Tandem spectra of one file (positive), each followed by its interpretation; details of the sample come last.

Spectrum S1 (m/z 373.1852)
97.0629 : 62% [C6H9O+], 103.0516 : 5% [C8H7+], 107.0487 : 10% [C7H7O+], 115.0732 : 14% [C6H11O2+], 121.0649 : 7% [C8H9O+], 130.0643 : 100%, 131.0735 : 8%, 134.0357 : 4%, 135.0822 : 4%, 144.0789 : 4%, 149.0563 : 6%, 155.0691 : 29% [C8H11O3+], 158.0453 : 4%, 183.0986 : 7% [C10H15O3+], 191.0854 : 25% [C15H11+], 192.0937 : 7%, 202.1369 : 5%, 203.9874 : 5%, 214.1217 : 8%, 215.0724 : 4% [C6H15O8+], 218.0738 : 7%, 219.0794 : 26%, 220.0856 : 6%, 267.0374 : 5%, 281.0518 : 5%, 320.0183 : 5%, 321.0197 : 5%, 326.0461 : 5%
Result: Best ion formula, uncertain: C18H29O8+. Another ion of the same compound would help confirm this. Confidence 0.54. RT = 8.8 min

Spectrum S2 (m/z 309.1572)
97.0999 : 17% [C7H13+], 101.1051 : 19% [C5H13N2+], 107.0475 : 9%, 112.0849 : 8%, 113.1039 : 10%, 127.0834 : 9% [C4H12N2NaO+], 129.1003 : 69% [C6H13N2O+], 130.0641 : 100% [C9H8N+], 130.0848 : 15% [C6H12NO2+], 131.0656 : 9%, 143.0601 : 9% [C9H7N2+], 144.0418 : 8%, 145.0739 : 11%, 148.0978 : 13%, 150.1126 : 27%, 157.0794 : 8%, 163.1218 : 32% [C10H15N2+], 171.1101 : 13%, 177.1384 : 13% [C11H17N2+], 179.1539 : 36% [C11H19N2+], 191.1549 : 34%, 192.1531 : 14%, 257.1977 : 9%, 259.1433 : 9% [C15H19N2O2+ (loss of C2H3Na)], 264.1465 : 15%, 267.1863 : 23%, 278.1605 : 10%, 309.1575 : 60% [C17H22N2NaO2+ precursor]
Result: Best ion formula, uncertain: C17H22N2NaO2+. Another ion of the same compound would help confirm this. Confidence 0.74. RT = 7.1 min

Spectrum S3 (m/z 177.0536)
98.0823 : 5%, 104.0549 : 7%, 114.9714 : 7%, 115.0515 : 4% [C9H7+ (loss of CH2O3)], 119.9829 : 4%, 120.0440 : 7%, 121.0292 : 20%, 121.0359 : 21%, 121.0661 : 6%, 122.9742 : 6%, 124.1555 : 4%, 127.0604 : 7%, 128.0493 : 5%, 129.0663 : 6%, 130.0634 : 5%, 142.9972 : 4%, 145.0707 : 9%, 146.0475 : 6%, 149.0222 : 100% [C8H5O3+ (loss of C2H4)], 152.9847 : 5%, 153.0606 : 10%, 157.9915 : 6%, 160.8576 : 6%, 165.0365 : 5%, 165.0704 : 7%, 166.0771 : 5%, 173.1272 : 4%, 174.0490 : 4%
Result: Likely formula C10H8O3 ([M+H]+, ion C10H9O3+). Confidence 0.74. RT = 7.8 min

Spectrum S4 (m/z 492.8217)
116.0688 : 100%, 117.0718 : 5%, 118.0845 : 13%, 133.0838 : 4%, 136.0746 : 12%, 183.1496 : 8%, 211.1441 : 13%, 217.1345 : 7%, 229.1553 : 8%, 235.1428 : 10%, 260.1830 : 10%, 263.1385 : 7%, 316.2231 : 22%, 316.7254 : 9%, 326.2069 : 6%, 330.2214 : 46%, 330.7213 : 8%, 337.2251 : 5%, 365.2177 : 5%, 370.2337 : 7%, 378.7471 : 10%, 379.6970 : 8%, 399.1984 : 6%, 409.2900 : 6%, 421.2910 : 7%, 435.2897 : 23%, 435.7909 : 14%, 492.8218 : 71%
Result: Low-mass fragments fit 118.0845 C5H12NO2+, 116.0688 C5H10NO2+. No confident formula. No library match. RT = 6.2 min

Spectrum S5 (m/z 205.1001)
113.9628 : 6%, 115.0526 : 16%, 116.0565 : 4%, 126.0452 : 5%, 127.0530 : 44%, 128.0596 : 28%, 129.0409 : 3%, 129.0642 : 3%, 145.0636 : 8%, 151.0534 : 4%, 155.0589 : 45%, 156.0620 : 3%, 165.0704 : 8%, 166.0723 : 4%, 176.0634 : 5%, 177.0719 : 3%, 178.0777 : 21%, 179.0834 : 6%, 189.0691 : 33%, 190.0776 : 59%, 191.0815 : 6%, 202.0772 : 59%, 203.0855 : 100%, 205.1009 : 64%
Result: Best ion formula, uncertain: C16H13+. RT = 8.5 min

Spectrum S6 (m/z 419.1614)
98.0590 : 2%, 110.0695 : 4%, 116.0689 : 8% [C5H10NO2+], 120.0779 : 5%, 121.0272 : 3% [C7H5O2+], 127.1464 : 4% [C9H19+], 129.1011 : 12% [C6H13N2O+], 130.0634 : 9% [C9H8N+], 146.0596 : 4% [C9H8NO+], 149.0223 : 70% [C8H5O3+], 150.0252 : 4%, 155.0809 : 6%, 159.0909 : 3% [C10H11N2+], 167.0339 : 3%, 174.0567 : 2%, 175.1194 : 2%, 183.1488 : 8% [C10H19N2O+], 197.1302 : 3%, 211.1443 : 3%, 217.1345 : 4% [C10H21N2OS+], 229.1535 : 17%, 245.1310 : 3%, 252.1359 : 3%, 289.0990 : 10%, 290.0978 : 3%, 337.2199 : 4%, 401.1548 : 2%, 419.1613 : 100% [C19H28N2NaO5S+ precursor]
Result: Best ion formula, uncertain: C19H28N2NaO5S+. Another ion of the same compound would help confirm this. Confidence 0.62. RT = 6.2 min

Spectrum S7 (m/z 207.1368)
98.0575 : 49%, 103.0524 : 100% [C8H7+], 104.0566 : 15%, 105.0684 : 45% [C8H9+], 107.0845 : 9% [C8H11+], 114.0907 : 14%, 115.0527 : 16%, 116.0093 : 8%, 117.0688 : 15% [C9H9+ (loss of C4H10O2)], 120.0446 : 9%, 121.0619 : 29% [C8H9O+ (loss of C5H10O)], 126.0437 : 9%, 127.0527 : 8% [C10H7+ (loss of C3H12O2)], 128.0606 : 34%, 129.0686 : 41% [C10H9+ (loss of C3H10O2)], 130.0730 : 12%, 133.0632 : 15% [C9H9O+ (loss of C4H10O)], 134.0683 : 9%, 138.1267 : 21%, 141.0704 : 16%, 142.0711 : 10%, 143.0849 : 35% [C11H11+ (loss of C2H8O2)], 149.0572 : 10% [C9H9O2+ (loss of C4H10)], 154.0727 : 19%, 155.0612 : 11%, 167.0576 : 8%, 168.9676 : 9%, 189.0723 : 8%
Result: Best ion formula, uncertain: C13H19O2+. Confidence 0.90. RT = 7.9 min.
Ranked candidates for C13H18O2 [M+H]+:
  2,4,6-Trimethyl-4-phenyl-1,3-dioxane, CC1CC(C)(c2ccccc2)OC(C)O1: 0.14
  3,4-dimethoxy-4-methyl-2,3-dihydro-1H-naphthalene, COC1CCc2ccccc2C1(C)OC: 0.03
  not listed: 0.83

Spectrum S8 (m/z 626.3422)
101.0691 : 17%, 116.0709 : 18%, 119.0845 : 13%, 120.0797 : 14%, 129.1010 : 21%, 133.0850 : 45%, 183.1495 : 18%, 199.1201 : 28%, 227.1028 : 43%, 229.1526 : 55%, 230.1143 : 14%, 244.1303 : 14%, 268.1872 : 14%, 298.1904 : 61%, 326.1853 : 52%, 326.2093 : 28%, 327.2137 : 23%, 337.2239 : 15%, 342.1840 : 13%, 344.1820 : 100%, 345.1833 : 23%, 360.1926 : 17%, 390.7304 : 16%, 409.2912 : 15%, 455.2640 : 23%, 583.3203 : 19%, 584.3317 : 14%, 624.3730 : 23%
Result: Mass differences fit C2H2O to 584.3317. Low-mass fragments fit 116.0709 C5H10NO2+, 101.0691 C4H9N2O+. No confident formula. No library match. RT = 7.2 min

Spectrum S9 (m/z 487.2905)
105.0682 : 5% [C8H9+], 116.0695 : 13% [C5H10NO2+], 120.0798 : 5% [C8H10N+], 127.0839 : 5% [C6H11N2O+], 129.1012 : 9% [C6H13N2O+], 132.0791 : 24% [C9H10N+], 155.0788 : 4% [C7H11N2O2+], 169.1343 : 5%, 183.1488 : 5% [C10H19N2O+], 188.1431 : 45% [C13H18N+], 189.1475 : 5%, 197.1272 : 4% [C10H17N2O2+], 211.1427 : 5% [C11H19N2O2+], 215.1386 : 100%, 216.1402 : 7%, 226.1178 : 4%, 229.1332 : 17% [C14H17N2O+], 229.1532 : 12% [C11H21N2O3+], 244.1295 : 5%, 245.1648 : 37% [C15H21N2O+], 246.1699 : 5%, 257.1287 : 10%, 273.1597 : 38% [C16H21N2O2+], 274.1624 : 4%, 275.1371 : 4% [C15H19N2O3+], 374.2050 : 33%, 441.2853 : 4% [C25H37N4O3+ (loss of CH2O2)], 487.2915 : 30% [C26H39N4O5+ precursor]
Result: Likely formula C26H38N4O5 ([M+H]+, ion C26H39N4O5+). Confidence 0.76. RT = 6.3 min

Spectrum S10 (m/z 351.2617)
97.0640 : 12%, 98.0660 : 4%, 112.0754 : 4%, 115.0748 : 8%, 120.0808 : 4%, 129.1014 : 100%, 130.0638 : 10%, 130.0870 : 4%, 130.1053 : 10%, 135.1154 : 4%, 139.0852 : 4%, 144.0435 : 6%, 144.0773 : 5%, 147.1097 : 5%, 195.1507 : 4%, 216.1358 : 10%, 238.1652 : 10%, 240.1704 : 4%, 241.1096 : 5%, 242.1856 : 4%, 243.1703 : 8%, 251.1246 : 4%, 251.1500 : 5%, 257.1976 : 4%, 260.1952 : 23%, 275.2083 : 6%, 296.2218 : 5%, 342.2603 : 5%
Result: Mass differences fit C3H9NO2 to 260.1952. Tentative formulas, best first: C20H35N2O3+ (71% of fragment height). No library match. RT = 7.5 min

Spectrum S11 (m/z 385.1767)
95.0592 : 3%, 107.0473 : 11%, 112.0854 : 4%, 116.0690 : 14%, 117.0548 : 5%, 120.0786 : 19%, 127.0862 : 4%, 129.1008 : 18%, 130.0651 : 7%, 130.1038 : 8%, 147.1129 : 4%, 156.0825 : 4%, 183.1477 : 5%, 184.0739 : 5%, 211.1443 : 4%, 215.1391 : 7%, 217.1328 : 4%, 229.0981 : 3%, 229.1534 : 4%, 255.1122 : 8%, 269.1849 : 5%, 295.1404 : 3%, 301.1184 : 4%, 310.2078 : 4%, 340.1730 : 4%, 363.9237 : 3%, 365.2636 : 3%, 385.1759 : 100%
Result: Low-mass fragments fit 116.0690 C5H10NO2+. Tentative formulas, best first: C18H29N2O5S+ (87% of fragment height). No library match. RT = 6.1 min

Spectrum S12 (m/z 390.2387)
96.0783 : 11% [C6H10N+], 106.0506 : 10% [C3H8NO3+], 110.0709 : 11% [C5H8N3+], 116.0678 : 13% [C5H10NO2+], 120.0799 : 100% [C8H10N+], 121.0377 : 14% [C6H5N2O+], 121.0826 : 27%, 127.0843 : 13% [C6H11N2O+], 129.1011 : 100% [C6H13N2O+], 130.0640 : 29% [C9H8N+], 130.1044 : 19%, 132.1012 : 29% [C6H14NO2+], 149.0234 : 18% [C8H5O3+], 155.1155 : 12% [C8H15N2O+], 169.1345 : 18%, 171.1480 : 23% [C9H19N2O+], 172.1128 : 33%, 172.1529 : 11%, 174.1262 : 10% [C12H16N+], 183.1516 : 10%, 188.1426 : 24% [C13H18N+], 197.1264 : 20% [C10H17N2O2+], 198.1342 : 11%, 199.1446 : 39% [C15H19+], 211.1442 : 12%, 229.1520 : 36% [C11H21N2O3+], 277.1564 : 13% [C20H21O+], 368.2624 : 11%
Result: Best ion formula, uncertain: C21H32N3O4+. A better scan would help confirm this. Confidence 0.75. RT = 6.5 min

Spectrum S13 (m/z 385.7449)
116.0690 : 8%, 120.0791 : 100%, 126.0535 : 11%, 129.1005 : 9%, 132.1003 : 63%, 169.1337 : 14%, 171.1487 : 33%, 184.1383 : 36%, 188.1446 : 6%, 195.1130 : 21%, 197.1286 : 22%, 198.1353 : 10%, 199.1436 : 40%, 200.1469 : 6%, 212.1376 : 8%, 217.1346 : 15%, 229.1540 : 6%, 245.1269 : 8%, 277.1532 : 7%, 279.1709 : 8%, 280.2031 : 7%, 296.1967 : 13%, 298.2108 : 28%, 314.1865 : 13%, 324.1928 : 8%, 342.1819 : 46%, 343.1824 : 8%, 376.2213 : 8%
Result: Low-mass fragments fit 169.1337 C9H17N2O+, 116.0690 C5H10NO2+. No confident formula. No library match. RT = 6.4 min

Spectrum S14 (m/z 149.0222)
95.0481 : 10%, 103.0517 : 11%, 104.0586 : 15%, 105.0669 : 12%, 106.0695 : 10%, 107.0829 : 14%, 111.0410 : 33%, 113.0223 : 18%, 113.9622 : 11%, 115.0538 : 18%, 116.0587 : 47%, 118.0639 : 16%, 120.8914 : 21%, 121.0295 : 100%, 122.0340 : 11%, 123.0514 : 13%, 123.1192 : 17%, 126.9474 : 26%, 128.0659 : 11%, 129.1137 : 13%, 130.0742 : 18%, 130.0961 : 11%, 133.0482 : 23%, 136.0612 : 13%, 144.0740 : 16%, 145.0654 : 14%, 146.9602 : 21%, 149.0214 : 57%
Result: Best ion formula, uncertain: C8H5O3+. Possibly formed in the source. Some main peaks are unassigned, so the spectrum may be mixed. RT = 7.8 min

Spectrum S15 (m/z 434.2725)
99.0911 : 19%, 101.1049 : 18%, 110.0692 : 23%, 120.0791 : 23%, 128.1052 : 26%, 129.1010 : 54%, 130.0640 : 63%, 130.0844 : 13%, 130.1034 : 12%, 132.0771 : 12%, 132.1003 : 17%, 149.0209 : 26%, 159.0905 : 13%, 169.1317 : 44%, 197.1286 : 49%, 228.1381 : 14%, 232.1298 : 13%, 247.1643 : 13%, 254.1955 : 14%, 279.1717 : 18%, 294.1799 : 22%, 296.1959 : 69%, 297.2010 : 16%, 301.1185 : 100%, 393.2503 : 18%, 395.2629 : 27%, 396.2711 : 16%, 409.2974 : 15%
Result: Low-mass fragments fit 101.1049 C5H13N2+, 99.0911 C5H11N2+. No confident formula. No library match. RT = 6.7 min

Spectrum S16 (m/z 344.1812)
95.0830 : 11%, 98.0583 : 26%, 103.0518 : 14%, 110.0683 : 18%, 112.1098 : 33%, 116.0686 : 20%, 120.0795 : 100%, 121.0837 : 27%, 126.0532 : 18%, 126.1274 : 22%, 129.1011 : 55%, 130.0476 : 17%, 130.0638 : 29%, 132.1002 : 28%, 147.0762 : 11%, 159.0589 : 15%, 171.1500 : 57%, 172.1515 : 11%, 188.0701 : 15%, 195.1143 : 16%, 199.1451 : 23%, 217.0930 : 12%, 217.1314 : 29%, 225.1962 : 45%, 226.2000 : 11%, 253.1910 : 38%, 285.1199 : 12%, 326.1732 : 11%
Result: Low-mass fragments fit 126.1274 C8H16N+, 116.0686 C5H10NO2+, 112.1098 C7H14N+. No confident formula. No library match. RT = 6.0 min

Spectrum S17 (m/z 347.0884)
105.0309 : 10%, 106.0338 : 8%, 115.0531 : 53% [C9H7+], 116.0565 : 21%, 143.0495 : 11% [C10H7O+], 160.0481 : 16%, 187.0396 : 11%, 188.0425 : 19%, 191.0847 : 64% [C15H11+], 192.0891 : 88%, 193.0983 : 16%, 194.1048 : 14%, 203.0833 : 20%, 204.0891 : 62%, 205.0952 : 16%, 218.1028 : 8%, 219.0798 : 28% [C16H11O+], 220.0836 : 100%, 221.0879 : 15%, 222.0985 : 9%, 227.0278 : 8% [C11H8NaO4+], 231.0785 : 15%, 232.0830 : 38%, 233.0884 : 9%, 248.0777 : 13%, 265.0889 : 9%, 266.0901 : 26%, 347.0904 : 10%
Result: Best ion formula, uncertain: C19H16NaO5+. Confidence 0.63. RT = 8.7 min

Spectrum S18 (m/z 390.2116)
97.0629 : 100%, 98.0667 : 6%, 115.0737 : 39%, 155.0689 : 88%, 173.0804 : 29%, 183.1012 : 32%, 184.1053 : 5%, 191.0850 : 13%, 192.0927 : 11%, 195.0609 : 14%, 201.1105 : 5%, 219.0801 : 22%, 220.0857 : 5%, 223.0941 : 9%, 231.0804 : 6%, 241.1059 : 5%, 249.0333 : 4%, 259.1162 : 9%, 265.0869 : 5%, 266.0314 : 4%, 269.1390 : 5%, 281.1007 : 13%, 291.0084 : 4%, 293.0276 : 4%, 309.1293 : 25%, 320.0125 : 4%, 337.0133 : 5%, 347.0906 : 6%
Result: No confident formula. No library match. RT = 8.8 min

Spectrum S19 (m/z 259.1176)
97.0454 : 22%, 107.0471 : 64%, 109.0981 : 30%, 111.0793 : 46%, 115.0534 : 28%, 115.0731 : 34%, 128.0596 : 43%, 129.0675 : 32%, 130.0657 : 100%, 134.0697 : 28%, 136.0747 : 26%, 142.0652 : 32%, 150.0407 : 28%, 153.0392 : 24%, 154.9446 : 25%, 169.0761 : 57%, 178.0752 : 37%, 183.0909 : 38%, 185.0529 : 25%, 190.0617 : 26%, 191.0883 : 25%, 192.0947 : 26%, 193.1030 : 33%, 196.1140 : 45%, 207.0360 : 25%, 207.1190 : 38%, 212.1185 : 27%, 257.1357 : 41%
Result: Tentative formulas, best first: C13H15N4O2+ (71% of fragment height). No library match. RT = 7.3 min

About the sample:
Source: Xenorhabdus
MS platform: impact
Preparation in this study: Bacterial culture extracts analysed by UPLC-HRMS on a Bruker impact QTOF instrument.
Study: Xenorhabdus Photorhabdus GoetheUni
